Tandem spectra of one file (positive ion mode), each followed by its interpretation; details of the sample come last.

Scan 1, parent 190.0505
116.050   21 <C8H6N+ (C2H2O3 lost)>;
117.056   6;
144.046   22;
146.056   10;
156.040   6;
162.056   100 <C9H8NO2+ (CO lost)>;
163.060   10;
172.055   7;
173.049   6;
190.050   24 <precursor>
Identity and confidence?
Likely formula C10H7NO3 ([M+H]+, ion C10H8NO3+). This scan alone may not settle the call. Estimated probability 0.75. Elutes at 1.1 min.
Possible structures for C10H7NO3 [M+H]+ (probability): 0.11 Kynurenic acid, O=C(O)c1cc(=O)c2ccccc2[nH]1; 0.04 8-hydroxy-2-quinolinecarboxylic acid, O=C(O)c1ccc2cccc(O)c2n1; 0.85 something else

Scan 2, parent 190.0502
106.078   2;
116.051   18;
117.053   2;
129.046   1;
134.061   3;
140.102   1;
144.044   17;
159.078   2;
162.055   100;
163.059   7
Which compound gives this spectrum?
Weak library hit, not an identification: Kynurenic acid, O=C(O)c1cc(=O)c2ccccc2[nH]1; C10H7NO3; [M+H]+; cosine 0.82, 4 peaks. Candidate ion formulas, none certain: C10H8NO3+ 0.79. If right, neutral C10H7NO3, [M+H]+. Under C10H8NO3+: peaks explained: 162.055 C9H8NO2+, 144.044 C9H6NO+. Neutral losses: CO to 162.055, CH2O2 to 144.044, C2H2O3 to 116.051. Elutes at 1.3 min.

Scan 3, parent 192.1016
106.067   3;
107.072   4 <C7H9N+•>;
108.080   8 <C7H10N+ (C4H4O2 lost)>;
132.087   3;
134.059   13;
149.083   13 <C9H11NO+•>;
150.090   28 <C9H12NO+ (C2H2O lost)>;
174.090   3 <C11H12NO+ (H2O lost)>;
181.073   11;
192.102   100 <precursor>
What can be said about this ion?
Ion formula C11H14NO2+; adduct and structure open. This scan alone may not settle the call. Estimated probability 0.98. Elutes at 2.3 min.

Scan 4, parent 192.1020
106.065   3 <C7H8N+ (C4H6O2 lost)>;
108.080   10 <C7H10N+ (C4H4O2 lost)>;
134.060   17 <C8H8NO+ (C3H6O lost)>;
149.085   12;
150.091   32 <C9H12NO+ (C2H2O lost)>;
151.095   6;
173.070   3;
174.094   8;
181.072   12;
192.103   100 <precursor>
What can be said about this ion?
Ion formula C11H14NO2+; adduct and structure open. This scan alone may not settle the call. Estimated probability 0.97. Elutes at 2.3 min.

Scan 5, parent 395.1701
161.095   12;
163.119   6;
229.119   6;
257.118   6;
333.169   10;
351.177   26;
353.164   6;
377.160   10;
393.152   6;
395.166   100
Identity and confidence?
Neutral losses: H2O to 377.160. Elutes at 2.9 min.

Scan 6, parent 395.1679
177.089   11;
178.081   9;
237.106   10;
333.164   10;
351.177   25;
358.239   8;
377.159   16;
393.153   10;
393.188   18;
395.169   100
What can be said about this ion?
Tentative composition C20H27O8+. This scan alone may not settle the call. Elutes at 2.9 min.

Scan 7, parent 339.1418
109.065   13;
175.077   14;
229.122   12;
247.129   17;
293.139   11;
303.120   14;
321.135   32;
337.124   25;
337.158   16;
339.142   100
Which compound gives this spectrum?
Tentative composition C15H24NaO7+. This scan alone may not settle the call. Elutes at 3.0 min.

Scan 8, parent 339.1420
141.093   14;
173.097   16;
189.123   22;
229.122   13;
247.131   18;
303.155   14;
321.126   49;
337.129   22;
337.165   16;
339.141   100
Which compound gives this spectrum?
Tentative composition C15H24NaO7+. This scan alone may not settle the call. Elutes at 3.0 min.

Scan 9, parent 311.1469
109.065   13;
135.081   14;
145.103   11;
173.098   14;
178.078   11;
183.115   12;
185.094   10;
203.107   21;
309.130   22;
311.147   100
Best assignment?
Tentative composition C14H24NaO6+. This scan alone may not settle the call. Elutes at 3.0 min.

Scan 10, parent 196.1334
106.067   11;
107.048   12;
108.081   9 <C7H10N+ (C4H8O2 lost)>;
109.065   100 <C7H9O+ (C4H9NO lost)>;
109.102   22;
121.088   10;
136.114   23;
137.097   26;
138.099   12;
154.122   32 <C9H16NO+ (C2H2O lost)>
What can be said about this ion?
Tentative composition C11H18NO2+. The call may need more than this one scan. Estimated probability 0.54. Elutes at 3.0 min.

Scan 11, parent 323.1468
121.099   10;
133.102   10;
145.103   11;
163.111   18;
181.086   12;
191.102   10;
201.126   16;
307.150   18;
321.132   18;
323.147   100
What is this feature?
Tentative composition C15H24NaO6+. This scan alone may not settle the call. Elutes at 3.0 min.

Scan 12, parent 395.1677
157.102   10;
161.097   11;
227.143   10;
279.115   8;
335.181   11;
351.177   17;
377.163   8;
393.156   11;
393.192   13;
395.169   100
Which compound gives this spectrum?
Tentative composition C20H27O8+. This scan alone may not settle the call. Elutes at 3.1 min.

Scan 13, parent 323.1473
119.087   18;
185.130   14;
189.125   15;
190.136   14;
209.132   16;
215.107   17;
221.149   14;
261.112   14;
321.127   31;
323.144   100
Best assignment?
Tentative composition C15H24NaO6+. This scan alone may not settle the call. Elutes at 3.1 min.

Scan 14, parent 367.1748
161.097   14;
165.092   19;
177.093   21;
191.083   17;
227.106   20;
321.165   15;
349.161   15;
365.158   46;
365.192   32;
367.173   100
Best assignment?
Likely formula C19H26O7 ([M+H]+, ion C19H27O7+). Elutes at 3.1 min.

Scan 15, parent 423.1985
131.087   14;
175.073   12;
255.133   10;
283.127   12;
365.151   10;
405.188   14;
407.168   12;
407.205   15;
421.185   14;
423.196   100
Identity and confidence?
Tentative composition C20H32NaO8+. Elutes at 3.1 min.

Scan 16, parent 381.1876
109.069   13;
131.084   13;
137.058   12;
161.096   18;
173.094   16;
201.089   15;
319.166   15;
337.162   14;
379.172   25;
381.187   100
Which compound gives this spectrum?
Tentative composition C18H30NaO7+. Another ion of the same compound would help confirm this. Elutes at 3.1 min.

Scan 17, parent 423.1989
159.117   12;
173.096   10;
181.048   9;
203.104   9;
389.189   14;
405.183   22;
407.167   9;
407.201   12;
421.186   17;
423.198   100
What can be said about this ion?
Tentative composition C20H32NaO8+. Elutes at 3.2 min.

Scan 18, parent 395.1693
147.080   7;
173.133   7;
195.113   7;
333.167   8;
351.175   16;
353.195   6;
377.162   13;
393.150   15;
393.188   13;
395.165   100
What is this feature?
Fragments with one fitting formula: 173.133 C13H17+. Elutes at 3.2 min.

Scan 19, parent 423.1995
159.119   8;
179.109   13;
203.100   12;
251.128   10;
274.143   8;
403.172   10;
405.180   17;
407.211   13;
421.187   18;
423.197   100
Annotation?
Tentative composition C20H32NaO8+. This scan alone may not settle the call. Elutes at 3.2 min.

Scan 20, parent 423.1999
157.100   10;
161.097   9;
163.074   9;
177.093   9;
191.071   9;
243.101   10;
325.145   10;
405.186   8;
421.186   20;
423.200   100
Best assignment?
Tentative composition C22H31O8+. Elutes at 3.3 min.

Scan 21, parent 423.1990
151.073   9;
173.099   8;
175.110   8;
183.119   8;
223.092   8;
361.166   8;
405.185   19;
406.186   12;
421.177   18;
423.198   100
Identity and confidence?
Tentative composition C20H32NaO8+. This scan alone may not settle the call. Elutes at 3.3 min.

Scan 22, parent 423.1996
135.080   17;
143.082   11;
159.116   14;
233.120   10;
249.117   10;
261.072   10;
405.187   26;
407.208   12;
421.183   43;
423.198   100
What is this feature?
Tentative composition C20H32NaO8+. This scan alone may not settle the call. Elutes at 3.3 min.

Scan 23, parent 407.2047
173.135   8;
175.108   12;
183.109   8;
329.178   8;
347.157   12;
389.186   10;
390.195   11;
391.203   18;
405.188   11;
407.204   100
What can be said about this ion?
Tentative composition C20H32NaO7+. This scan alone may not settle the call. Elutes at 3.4 min.

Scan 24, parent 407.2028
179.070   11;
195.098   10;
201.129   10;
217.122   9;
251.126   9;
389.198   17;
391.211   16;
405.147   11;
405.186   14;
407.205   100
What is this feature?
Tentative composition C20H32NaO7+. Elutes at 3.4 min.

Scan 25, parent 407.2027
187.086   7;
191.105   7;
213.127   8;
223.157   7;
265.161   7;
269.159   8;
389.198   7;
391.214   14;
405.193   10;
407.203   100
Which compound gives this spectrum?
Tentative composition C20H32NaO7+. Elutes at 3.4 min.

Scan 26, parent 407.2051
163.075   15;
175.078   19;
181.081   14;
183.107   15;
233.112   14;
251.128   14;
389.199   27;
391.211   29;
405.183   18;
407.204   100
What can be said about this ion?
Tentative composition C22H31O7+. Elutes at 3.5 min.

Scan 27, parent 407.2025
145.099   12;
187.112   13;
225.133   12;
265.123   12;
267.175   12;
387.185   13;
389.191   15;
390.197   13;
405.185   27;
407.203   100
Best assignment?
Tentative composition C20H32NaO7+. This scan alone may not settle the call. Elutes at 3.6 min.

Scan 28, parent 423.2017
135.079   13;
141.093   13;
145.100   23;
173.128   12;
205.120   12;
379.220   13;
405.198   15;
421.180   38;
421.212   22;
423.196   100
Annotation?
Fragments with one fitting formula: 173.128 C8H17N2O2+. Elutes at 3.6 min.

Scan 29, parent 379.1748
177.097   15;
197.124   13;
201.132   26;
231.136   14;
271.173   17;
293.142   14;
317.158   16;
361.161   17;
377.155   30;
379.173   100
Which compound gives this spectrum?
Tentative composition C20H27O7+. This scan alone may not settle the call. Much of the strong signal is not assigned to this ion. Elutes at 3.6 min.

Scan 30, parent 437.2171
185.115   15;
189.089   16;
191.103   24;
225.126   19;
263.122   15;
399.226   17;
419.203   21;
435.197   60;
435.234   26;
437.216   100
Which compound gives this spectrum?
No annotation. Elutes at 3.6 min.

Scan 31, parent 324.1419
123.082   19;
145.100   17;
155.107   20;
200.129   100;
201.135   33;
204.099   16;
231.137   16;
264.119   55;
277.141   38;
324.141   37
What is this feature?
Not annotated. Elutes at 3.6 min.

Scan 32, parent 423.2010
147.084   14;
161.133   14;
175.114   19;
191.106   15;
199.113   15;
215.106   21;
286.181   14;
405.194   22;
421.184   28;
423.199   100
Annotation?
Tentative composition C22H31O8+. This scan alone may not settle the call. Elutes at 3.7 min.

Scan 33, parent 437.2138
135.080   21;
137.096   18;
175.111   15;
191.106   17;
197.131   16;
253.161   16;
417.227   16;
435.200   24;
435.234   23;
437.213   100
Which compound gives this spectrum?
Tentative composition C21H34NaO8+. Elutes at 3.7 min.

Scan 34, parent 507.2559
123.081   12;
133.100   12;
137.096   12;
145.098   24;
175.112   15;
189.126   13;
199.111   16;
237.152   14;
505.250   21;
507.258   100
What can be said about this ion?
Tentative composition C27H39O9+. This scan alone may not settle the call. Elutes at 3.7 min.

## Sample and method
Sample origin: Atta texana
Acquired on: maXis
Setting: trash location TB
Material: ant trash material
Method: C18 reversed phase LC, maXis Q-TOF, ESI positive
Extract: dichloromethane-methanol (2:1)
Project: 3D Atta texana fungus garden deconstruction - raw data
Keywords: Atta texana, Fungus-growing Atta texana
